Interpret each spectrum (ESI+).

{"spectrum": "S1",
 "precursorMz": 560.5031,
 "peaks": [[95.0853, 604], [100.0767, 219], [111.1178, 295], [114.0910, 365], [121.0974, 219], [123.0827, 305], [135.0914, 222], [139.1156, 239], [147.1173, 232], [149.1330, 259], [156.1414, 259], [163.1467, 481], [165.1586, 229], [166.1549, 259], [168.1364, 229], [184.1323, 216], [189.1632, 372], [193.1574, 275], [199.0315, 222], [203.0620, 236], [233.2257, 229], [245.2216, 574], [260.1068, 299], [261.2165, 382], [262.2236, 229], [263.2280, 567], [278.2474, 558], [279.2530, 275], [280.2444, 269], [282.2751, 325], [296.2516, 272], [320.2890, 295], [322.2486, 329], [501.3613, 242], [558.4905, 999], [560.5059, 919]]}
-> By mass alone: 149.1330 C11H17+, 147.1173 C11H15+, 111.1178 C8H15+. tR 9.0 min.

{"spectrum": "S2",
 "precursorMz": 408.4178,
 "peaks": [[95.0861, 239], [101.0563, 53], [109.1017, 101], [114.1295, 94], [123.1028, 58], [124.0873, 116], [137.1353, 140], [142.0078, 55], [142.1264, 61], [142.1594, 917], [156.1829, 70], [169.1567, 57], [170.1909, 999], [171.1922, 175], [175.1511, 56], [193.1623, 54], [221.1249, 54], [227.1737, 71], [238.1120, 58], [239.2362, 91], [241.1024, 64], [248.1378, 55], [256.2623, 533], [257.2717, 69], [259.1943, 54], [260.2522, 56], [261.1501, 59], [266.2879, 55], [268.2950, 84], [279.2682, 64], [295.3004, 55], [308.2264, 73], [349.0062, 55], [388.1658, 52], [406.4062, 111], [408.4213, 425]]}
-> Candidate ion formulas, none certain: C27H54NO+, score 0.63. Top candidate: [M+H]+ of C27H53NO. If C27H54NO+: fragments: 295.3004 C20H39O+, 279.2682 C19H35O+, 256.2623 C16H34NO+, 239.2362 C16H31O+, 170.1909 C11H24N+, 142.1594 C9H20N+, 109.1017 C8H13+, 95.0861 C7H11+. tR 9.2 min.

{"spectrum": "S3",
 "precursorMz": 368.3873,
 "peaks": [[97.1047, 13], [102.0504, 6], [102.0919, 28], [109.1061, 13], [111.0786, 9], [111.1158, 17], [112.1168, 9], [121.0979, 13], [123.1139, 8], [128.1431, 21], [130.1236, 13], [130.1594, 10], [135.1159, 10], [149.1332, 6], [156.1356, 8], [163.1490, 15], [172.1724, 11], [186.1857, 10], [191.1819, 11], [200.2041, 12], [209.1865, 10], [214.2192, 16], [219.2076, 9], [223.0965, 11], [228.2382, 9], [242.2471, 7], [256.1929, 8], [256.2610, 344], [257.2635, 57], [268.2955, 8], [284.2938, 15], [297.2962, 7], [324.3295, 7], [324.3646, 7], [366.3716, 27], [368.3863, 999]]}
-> Best ion formula, uncertain: C24H50NO+. tR 8.9 min.

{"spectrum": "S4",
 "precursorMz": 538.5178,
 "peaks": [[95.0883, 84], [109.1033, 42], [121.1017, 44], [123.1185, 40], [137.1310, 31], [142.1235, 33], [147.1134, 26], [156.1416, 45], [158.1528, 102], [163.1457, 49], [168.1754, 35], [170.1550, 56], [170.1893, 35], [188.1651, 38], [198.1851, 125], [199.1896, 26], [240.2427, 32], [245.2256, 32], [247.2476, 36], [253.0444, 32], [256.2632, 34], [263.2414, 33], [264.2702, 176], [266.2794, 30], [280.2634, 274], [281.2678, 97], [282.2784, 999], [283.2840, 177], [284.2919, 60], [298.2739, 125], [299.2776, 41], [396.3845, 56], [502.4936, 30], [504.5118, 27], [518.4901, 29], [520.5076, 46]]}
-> Ion C34H68NO3+, likely [M+H]+ of C34H67NO3; structure open. Confidence 0.82. tR 8.8 min.
Annotated peaks: 520.5076 = C34H66NO2+ (loss of H2O); 396.3845 = C25H50NO2+; 298.2739 = C18H36NO2+; 282.2784 = C18H36NO+; 280.2634 = C18H34NO+; 264.2702 = C18H34N+; 198.1851 = C12H24NO+; 170.1550 = C10H20NO+; 123.1185 = C9H15+; 121.1017 = C9H13+

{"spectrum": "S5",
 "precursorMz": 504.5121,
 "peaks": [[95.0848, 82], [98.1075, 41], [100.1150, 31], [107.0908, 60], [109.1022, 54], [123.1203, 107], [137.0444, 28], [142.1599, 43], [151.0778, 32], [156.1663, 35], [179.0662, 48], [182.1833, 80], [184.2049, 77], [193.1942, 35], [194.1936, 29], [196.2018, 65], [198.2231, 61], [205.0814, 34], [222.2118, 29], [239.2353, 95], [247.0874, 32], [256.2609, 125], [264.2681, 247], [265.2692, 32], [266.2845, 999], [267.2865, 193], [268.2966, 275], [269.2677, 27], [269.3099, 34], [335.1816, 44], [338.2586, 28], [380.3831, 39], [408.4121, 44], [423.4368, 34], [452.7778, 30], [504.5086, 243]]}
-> Tentatively N-[(9Z,12Z)-octadeca-9,12-dienyl]hexadecanamide, CCCCCC=CCC=CCCCCCCCCNC(=O)CCCCCCCCCCCCCCC or a related isomer (C34H65NO, [M+H]+). This scan alone may not settle the call. Confidence 0.58. tR 9.4 min.
Annotated peaks: 266.2845 = C18H36N+; 264.2681 = C18H34N+; 198.2231 = C13H28N+; 184.2049 = C12H26N+; 142.1599 = C9H20N+; 109.1022 = C8H13+; 95.0848 = C7H11+
Ranked candidates for C34H65NO [M+H]+: N-[(9Z,12Z)-octadeca-9,12-dienyl]hexadecanamide, CCCCCC=CCC=CCCCCCCCCNC(=O)CCCCCCCCCCCCCCC, p=58%; something else, p=42%

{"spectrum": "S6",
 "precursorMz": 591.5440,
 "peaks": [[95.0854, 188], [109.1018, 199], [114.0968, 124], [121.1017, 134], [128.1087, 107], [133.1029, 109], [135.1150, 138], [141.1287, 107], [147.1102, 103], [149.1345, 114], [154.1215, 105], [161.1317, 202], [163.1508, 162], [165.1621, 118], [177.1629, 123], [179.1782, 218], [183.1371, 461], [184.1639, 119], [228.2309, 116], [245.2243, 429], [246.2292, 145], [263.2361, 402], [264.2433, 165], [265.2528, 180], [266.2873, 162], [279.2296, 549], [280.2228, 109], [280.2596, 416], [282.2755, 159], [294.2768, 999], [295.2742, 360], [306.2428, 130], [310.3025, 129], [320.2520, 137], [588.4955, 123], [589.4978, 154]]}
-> Best ion formula, uncertain: C37H71N2O3+. Another ion of the same compound would help confirm this. Confidence 0.57. tR 9.1 min.
Annotated peaks: 306.2428 = C19H32NO2+; 295.2742 = C18H35N2O+; 266.2873 = C18H36N+; 265.2528 = C18H33O+; 245.2243 = C13H29N2O2+; 228.2309 = C14H30NO+; 183.1371 = C11H19O2+; 177.1629 = C13H21+; 161.1317 = C12H17+; 141.1287 = C9H17O+; 133.1029 = C10H13+; 128.1087 = C7H14NO+; 121.1017 = C9H13+; 109.1018 = C8H13+; 95.0854 = C7H11+

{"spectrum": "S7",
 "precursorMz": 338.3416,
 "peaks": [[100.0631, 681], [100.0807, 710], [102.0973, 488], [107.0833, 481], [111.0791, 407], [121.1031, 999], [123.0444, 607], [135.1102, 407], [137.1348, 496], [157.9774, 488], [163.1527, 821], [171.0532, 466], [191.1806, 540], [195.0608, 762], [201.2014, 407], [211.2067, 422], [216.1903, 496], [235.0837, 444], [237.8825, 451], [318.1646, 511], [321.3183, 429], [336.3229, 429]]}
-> Best ion formula, uncertain: C22H44NO+. Some main peaks are unassigned, so the spectrum may be mixed. tR 9.0 min.

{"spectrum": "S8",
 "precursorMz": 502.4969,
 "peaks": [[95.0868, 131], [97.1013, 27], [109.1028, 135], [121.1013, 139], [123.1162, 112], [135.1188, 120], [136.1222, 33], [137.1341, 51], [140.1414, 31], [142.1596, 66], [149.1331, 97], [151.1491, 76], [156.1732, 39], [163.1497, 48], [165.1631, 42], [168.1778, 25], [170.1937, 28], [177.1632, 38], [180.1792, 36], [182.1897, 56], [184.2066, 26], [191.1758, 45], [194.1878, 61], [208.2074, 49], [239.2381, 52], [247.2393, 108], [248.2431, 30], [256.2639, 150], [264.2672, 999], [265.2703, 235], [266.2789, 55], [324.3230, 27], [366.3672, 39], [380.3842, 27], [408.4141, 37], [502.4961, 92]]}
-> Candidate ion formulas, none certain: C34H64NO+, score 0.67. If C34H64NO+: assigned ions: 264.2672 C18H34N+, 256.2639 C16H34NO+, 239.2381 C16H31O+, 208.2074 C14H26N+, 182.1897 C12H24N+, 165.1631 C12H21+, 163.1497 C12H19+, 151.1491 C11H19+, 149.1331 C11H17+, 142.1596 C9H20N+, 137.1341 C10H17+, 123.1162 C9H15+, 121.1013 C9H13+, 109.1028 C8H13+, 95.0868 C7H11+. tR 9.2 min.

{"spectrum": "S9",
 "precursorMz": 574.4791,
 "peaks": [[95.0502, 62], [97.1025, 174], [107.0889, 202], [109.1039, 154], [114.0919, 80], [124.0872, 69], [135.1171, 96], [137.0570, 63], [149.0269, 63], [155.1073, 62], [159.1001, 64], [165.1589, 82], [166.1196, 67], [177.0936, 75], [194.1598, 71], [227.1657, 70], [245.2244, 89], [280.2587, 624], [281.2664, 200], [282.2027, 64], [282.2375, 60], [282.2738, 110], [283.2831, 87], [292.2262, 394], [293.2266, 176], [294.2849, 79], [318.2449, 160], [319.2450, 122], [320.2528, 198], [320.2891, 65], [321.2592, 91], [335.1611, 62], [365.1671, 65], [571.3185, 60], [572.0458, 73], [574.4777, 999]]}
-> By mass alone: 135.1171 C10H15+, 97.1025 C7H13+. tR 8.9 min.

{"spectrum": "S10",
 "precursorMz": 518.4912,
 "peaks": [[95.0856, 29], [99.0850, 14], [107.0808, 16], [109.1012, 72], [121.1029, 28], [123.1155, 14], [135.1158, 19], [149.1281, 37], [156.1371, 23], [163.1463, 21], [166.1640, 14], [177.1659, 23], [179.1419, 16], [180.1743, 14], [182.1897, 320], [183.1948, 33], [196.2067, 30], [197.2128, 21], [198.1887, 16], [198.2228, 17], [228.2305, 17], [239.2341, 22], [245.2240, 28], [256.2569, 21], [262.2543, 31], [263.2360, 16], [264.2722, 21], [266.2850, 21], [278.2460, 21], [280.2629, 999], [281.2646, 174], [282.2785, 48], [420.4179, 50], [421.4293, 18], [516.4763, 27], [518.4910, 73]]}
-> Best ion formula, uncertain: C34H64NO2+. Confidence 0.65. tR 9.3 min.
Annotated peaks: 518.4910 = precursor; 420.4179 = C28H54NO+ (loss of C6H10O); 282.2785 = C18H36NO+; 280.2629 = C18H34NO+; 182.1897 = C12H24N+; 109.1012 = C8H13+

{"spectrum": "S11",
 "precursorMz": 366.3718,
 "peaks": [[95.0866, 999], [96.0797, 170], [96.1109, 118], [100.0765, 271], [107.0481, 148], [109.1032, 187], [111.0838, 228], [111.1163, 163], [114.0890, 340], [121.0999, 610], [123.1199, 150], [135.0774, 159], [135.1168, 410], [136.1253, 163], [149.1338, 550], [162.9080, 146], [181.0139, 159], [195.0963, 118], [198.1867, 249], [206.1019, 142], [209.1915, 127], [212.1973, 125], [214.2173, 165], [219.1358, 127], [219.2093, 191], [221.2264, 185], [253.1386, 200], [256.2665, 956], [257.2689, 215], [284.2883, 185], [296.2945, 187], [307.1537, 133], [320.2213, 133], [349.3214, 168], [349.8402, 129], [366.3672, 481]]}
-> Best ion formula, uncertain: C24H48NO+. Confidence 0.58. tR 9.0 min.
Annotated peaks: 296.2945 = C19H38NO+ (loss of C5H10); 256.2665 = C16H34NO+; 221.2264 = C16H29+; 214.2173 = C13H28NO+; 209.1915 = C14H25O+; 198.1867 = C12H24NO+; 149.1338 = C11H17+; 135.1168 = C10H15+; 111.1163 = C8H15+; 100.0765 = C5H10NO+; 96.0797 = C6H10N+; 95.0866 = C7H11+

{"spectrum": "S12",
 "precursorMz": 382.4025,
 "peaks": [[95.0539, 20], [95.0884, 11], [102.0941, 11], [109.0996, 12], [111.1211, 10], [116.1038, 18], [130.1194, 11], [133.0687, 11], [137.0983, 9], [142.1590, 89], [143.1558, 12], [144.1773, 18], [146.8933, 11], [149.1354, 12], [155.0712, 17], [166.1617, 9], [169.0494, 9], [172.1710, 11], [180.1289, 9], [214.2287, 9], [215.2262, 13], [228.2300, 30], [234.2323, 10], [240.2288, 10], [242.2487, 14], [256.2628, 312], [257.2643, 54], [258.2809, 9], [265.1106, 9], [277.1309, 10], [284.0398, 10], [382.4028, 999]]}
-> Ion C25H52NO+, likely [M+H]+ of C25H51NO; structure open. Confidence 0.92. tR 9.1 min.
Annotated peaks: 382.4028 = precursor; 256.2628 = C16H34NO+; 242.2487 = C15H32NO+; 142.1590 = C9H20N+
Ranked candidates for C25H51NO [M+H]+: N-nonylhexadecanamide, CCCCCCCCCCCCCCCC(=O)NCCCCCCCCC, p=24%; N-(7-methyloctyl)hexadecanamide, CCCCCCCCCCCCCCCC(=O)NCCCCCCC(C)C, p=15%; something else, p=61%

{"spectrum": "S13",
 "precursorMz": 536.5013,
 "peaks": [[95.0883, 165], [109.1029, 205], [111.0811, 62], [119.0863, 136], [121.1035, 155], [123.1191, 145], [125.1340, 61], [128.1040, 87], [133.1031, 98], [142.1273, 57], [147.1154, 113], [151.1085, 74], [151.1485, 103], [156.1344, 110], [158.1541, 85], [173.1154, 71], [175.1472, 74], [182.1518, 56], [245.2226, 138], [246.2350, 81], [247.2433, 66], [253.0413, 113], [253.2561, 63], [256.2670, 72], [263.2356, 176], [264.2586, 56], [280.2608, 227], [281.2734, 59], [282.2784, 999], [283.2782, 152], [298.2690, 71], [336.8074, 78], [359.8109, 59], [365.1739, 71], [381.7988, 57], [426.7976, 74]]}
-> Tentatively the lipid Cer 34:2;O2 (C34H65NO3, [M+H]+). This scan alone may not settle the call. Confidence 0.69. tR 9.3 min.
Annotated peaks: 282.2784 = C18H36NO+; 263.2356 = C18H31O+; 247.2433 = C18H31+; 175.1472 = C13H19+; 158.1541 = C9H20NO+; 151.1485 = C11H19+; 125.1340 = C9H17+; 119.0863 = C9H11+; 111.0811 = C7H11O+; 109.1029 = C8H13+

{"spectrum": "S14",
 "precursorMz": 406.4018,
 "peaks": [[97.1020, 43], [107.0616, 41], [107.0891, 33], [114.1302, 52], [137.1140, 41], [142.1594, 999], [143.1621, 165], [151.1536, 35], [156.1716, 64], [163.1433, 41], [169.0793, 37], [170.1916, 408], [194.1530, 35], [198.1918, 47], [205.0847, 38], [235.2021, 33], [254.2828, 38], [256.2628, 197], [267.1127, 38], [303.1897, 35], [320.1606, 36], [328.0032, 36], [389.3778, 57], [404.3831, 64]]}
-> Ion formula C27H52NO+; adduct and structure open. Class: Fatty Acyls. This scan alone may not settle the call. Confidence 0.96. tR 9.2 min.
Annotated peaks: 389.3778 = C27H49O+ (loss of NH3); 256.2628 = C16H34NO+; 170.1916 = C11H24N+; 142.1594 = C9H20N+; 97.1020 = C7H13+

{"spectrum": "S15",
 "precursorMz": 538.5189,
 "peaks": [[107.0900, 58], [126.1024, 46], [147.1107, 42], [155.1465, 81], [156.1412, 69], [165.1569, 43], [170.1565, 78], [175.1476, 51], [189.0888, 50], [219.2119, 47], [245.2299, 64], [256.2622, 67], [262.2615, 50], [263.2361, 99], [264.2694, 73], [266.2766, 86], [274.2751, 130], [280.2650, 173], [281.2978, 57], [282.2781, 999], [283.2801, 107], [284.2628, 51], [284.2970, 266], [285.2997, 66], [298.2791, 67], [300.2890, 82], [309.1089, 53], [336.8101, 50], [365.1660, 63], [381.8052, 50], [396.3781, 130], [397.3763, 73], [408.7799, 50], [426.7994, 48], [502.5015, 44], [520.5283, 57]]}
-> Ion C34H68NO3+, likely [M+H]+ of C34H67NO3; structure open. Confidence 0.90. tR 9.3 min.
Annotated peaks: 502.5015 = C34H64NO+ (loss of 2 H2O); 300.2890 = C18H38NO2+; 284.2970 = C18H38NO+; 282.2781 = C18H36NO+; 280.2650 = C18H34NO+; 274.2751 = C16H36NO2+; 264.2694 = C18H34N+; 263.2361 = C18H31O+; 256.2622 = C16H34NO+; 219.2119 = C16H27+; 175.1476 = C13H19+

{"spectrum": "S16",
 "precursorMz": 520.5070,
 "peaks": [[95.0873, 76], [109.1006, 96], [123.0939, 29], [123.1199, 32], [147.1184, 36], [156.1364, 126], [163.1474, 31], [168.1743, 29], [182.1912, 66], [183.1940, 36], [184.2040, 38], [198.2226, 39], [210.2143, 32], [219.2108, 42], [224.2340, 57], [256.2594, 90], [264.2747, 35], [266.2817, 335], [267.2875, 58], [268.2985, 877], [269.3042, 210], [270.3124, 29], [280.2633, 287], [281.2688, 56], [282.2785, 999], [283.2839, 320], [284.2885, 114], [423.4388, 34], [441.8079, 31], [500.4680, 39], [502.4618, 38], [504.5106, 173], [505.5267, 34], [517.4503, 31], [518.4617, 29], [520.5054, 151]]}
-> Best ion formula, uncertain: C34H66NO2+. Another ion of the same compound would help confirm this. Confidence 0.57. tR 9.5 min.
Annotated peaks: 520.5054 = precursor; 282.2785 = C18H36NO+; 280.2633 = C18H34NO+; 268.2985 = C18H38N+; 219.2108 = C16H27+; 182.1912 = C12H24N+; 109.1006 = C8H13+

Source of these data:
Species: Bacillus subtilis
Instrument: maXis
Run type: standard
Strain: EA-CB0015
Title: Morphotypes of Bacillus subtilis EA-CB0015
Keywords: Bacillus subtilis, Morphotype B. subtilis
